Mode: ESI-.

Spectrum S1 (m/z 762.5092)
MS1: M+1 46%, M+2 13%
255.2328 1.000 [C16H31O2-],
327.2326 0.474,
60.9973 0.213,
459.9113 0.169,
224.8330 0.159,
355.1838 0.157,
516.9811 0.149,
78.9580 0.149,
61.0002 0.134,
350.6690 0.134
Best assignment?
Likely the lipid PE 38:6 (C43H74NO8P, [M-H]-). Confidence 0.80. Retention 577 s.

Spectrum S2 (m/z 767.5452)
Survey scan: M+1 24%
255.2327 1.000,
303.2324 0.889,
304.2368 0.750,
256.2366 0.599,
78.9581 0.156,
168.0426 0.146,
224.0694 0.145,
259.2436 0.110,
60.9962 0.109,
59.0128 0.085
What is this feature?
Tentative composition C43H77NO8P-. The selected precursor is its M+1 isotope peak. Retention 576 s.

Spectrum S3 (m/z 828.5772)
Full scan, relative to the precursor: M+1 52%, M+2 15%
279.2335 1.000 [C18H31O2-],
281.2489 0.561 [C18H33O2-],
302.2478 0.118,
61.0027 0.114,
709.8312 0.089,
62.0395 0.076,
709.6712 0.072,
139.9460 0.071
Best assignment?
C45H83NO10P-; most likely C44H82NO8P as [M+HCOO]-. No structure assigned. Class: Glycerophospholipids. Confidence 0.85. Retention 595 s.

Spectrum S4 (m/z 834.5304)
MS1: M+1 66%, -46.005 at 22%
283.2649 1.000 [C18H35O2-],
152.9949 0.476,
78.9580 0.219,
419.2565 0.179 [C21H40O6P-],
302.1931 0.095 [C22H24N-],
327.2309 0.086 [C15H36O5P-],
61.0054 0.069,
761.3020 0.069,
61.0021 0.067,
703.0293 0.061
Annotation?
Tentative composition C46H77NO10P-. Another ion of the same compound would help confirm this. Confidence 0.82. Retention 595 s.

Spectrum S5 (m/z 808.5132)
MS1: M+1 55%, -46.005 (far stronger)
283.2647 1.000 [C18H35O2-],
152.9951 0.815,
78.9579 0.378,
281.2489 0.343 [C18H33O2-],
288.2922 0.192 [C17H38NO2-],
60.9978 0.144,
419.2567 0.137 [C21H40O6P-],
255.2319 0.126,
241.2158 0.107,
301.2155 0.090
Identity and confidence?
Ion formula C44H75NO10P-; adduct and structure open. Class: Glycerophospholipids. This scan alone may not settle the call. Confidence 0.97. Retention 570 s.

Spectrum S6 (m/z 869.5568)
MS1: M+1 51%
303.2327 1.000 [C20H31O2-],
241.0116 0.868 [C6H10O8P-],
403.2619 0.787 [C21H40O5P-],
78.9579 0.783,
869.5552 0.365 [C47H82O12P- (precursor)],
60.9992 0.271,
61.9872 0.252,
63.9662 0.167,
504.1960 0.134,
136.1240 0.131
Annotation?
Ion formula C47H82O12P-; adduct and structure open. Class: Glycerophospholipids. This scan alone may not settle the call. Confidence 0.98. Retention 570 s.

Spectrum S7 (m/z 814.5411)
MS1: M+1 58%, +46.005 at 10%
307.2639 1.000,
327.2338 0.625 [C22H31O2-],
283.2438 0.328 [C21H31-],
60.9960 0.269,
302.2373 0.247,
140.0110 0.234,
78.9579 0.214,
285.6994 0.116,
418.3275 0.106,
63.9500 0.102
What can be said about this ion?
C45H78NNaO8P-; most likely C45H80NO8P as [M+Na-2H]-. No structure assigned. Another ion of the same compound would help confirm this. Confidence 0.75. Retention 585 s.

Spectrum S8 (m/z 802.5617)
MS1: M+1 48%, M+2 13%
279.2332 1.000 [C18H31O2-],
255.2321 0.411,
61.0053 0.140,
710.3785 0.085,
611.4378 0.085,
671.9104 0.076
Best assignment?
Likely the lipid PC 34:2 (C42H80NO8P, [M+HCOO]-). This scan alone may not settle the call. Confidence 0.86. Retention 592 s.

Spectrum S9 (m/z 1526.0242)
255.2330 1.000 [C16H31O2-],
327.2332 0.695,
283.2427 0.299,
762.5110 0.144,
452.2805 0.138,
140.0109 0.070,
196.0378 0.062,
218.5734 0.059,
255.2029 0.052,
229.1956 0.042
Identity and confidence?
[2M-H]- of PE 38:6, C43H74NO8P. Another ion of the same compound would help confirm this. Confidence 0.90. Retention 574 s.

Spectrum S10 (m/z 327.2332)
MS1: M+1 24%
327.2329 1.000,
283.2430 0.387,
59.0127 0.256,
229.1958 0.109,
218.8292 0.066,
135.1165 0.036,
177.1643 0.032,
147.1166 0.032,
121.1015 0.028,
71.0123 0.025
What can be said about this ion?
Ion formula C22H31O2-; adduct and structure open. This scan alone may not settle the call. Retention 578 s.

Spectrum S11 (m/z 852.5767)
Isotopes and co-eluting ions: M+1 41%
329.2502 1.000 [C22H33O2-],
255.2341 0.878 [C16H31O2-],
302.1885 0.636 [C19H26O3-•],
61.0043 0.505,
709.5111 0.402 [C40H72NO7P-•],
285.2608 0.336 [C21H33-],
281.2502 0.314 [C18H33O2-],
348.9437 0.294,
157.9940 0.261,
483.1768 0.256
What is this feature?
Likely the lipid PC 38:5 (C46H82NO8P, [M+HCOO]-). Confidence 0.71. Retention 602 s.

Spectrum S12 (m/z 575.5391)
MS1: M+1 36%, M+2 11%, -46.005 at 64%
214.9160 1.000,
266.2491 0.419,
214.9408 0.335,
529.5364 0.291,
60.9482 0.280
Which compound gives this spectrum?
Reads as inorganic or metal-containing ion. Confidence 0.65. Retention 602 s.

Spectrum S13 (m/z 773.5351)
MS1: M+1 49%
307.2644 1.000 [C20H35O2-],
255.2331 0.433 [C16H31O2-],
152.9947 0.119,
78.9577 0.080,
171.0059 0.069,
773.5252 0.063,
60.9986 0.060,
302.2355 0.050,
61.0020 0.047,
370.9931 0.042
Annotation?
C42H78O10P-; most likely C42H79O10P as [M-H]-. No structure assigned. Class: Glycerophospholipids. This scan alone may not settle the call. Confidence 0.73. Retention 598 s.

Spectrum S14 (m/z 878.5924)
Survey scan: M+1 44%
329.2489 1.000 [C22H33O2-],
281.2482 0.654,
303.2328 0.617 [C20H31O2-],
307.2644 0.521 [C20H35O2-],
302.2363 0.271,
78.9578 0.213,
96.9583 0.181,
441.9299 0.157,
259.2436 0.149 [C19H31-],
83.0009 0.135 [C3HNO2-•]
What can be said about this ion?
C49H85NO10P-; most likely C48H84NO8P as [M+HCOO]-. No structure assigned. Confidence 0.89. Retention 583 s.

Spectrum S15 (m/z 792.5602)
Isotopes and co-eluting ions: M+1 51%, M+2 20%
303.2333 1.000 [C20H31O2-],
281.2483 0.902,
279.2336 0.229 [C18H31O2-],
255.2333 0.159 [C16H31O2-],
61.0060 0.145,
329.2500 0.142 [C22H33O2-],
710.1257 0.131,
78.9581 0.118,
61.0032 0.115,
168.0430 0.112 [C4H11NO4P-]
Which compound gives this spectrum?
Tentatively PE-NMe2(20:4(8Z,11Z,14Z,17Z)/18:1(11Z)), CCC=CCC=CCC=CCC=CCCCCCCC(=O)OCC(COP(=O)(O)OCCN(C)C)OC(=O)CCCCCCCCCC=CCCCCCC or a related isomer (C45H80NO8P, [M-H]-). Class: Glycerophospholipids. Confidence 0.52. Retention 587 s.
Ranked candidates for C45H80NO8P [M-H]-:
- PE-NMe2(20:4(8Z,11Z,14Z,17Z)/18:1(11Z)), CCC=CCC=CCC=CCC=CCCCCCCC(=O)OCC(COP(=O)(O)OCCN(C)C)OC(=O)CCCCCCCCCC=CCCCCCC 0.10
- PE-NMe2(18:1(11Z)/20:4(8Z,11Z,14Z,17Z)), CCC=CCC=CCC=CCC=CCCCCCCC(=O)OC(COC(=O)CCCCCCCCCC=CCCCCCC)COP(=O)(O)OCCN(C)C 0.08
- other 0.82

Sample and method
Organism or sample type: Mus musculus
Acquired on: Thermo Q Exactive HF-X Orbitrap
Sample: method: reversed phase C18 lipidomics, positive/negative switching; genotype: wild type; extract: water/methanol/MTBE liquid-liquid partition; strain: C57BL/6J; material: liver; chromatography: Reversed phase; Acquity BEH C18 (100 x 2.1mm, 1.7um)
Data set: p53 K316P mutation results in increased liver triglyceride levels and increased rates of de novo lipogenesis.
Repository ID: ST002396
